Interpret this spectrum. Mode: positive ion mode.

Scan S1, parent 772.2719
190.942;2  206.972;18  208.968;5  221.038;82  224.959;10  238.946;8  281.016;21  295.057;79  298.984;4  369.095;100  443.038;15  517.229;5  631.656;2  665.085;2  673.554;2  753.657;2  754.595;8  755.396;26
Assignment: Likely siloxane background ion. This scan alone may not settle the call. Confidence 0.93. RT 1424 s.

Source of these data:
MS platform: LTQ Velos ETD
Run type: pooled QC
Method: LC-MS/MS lipidomics positive mode
Project: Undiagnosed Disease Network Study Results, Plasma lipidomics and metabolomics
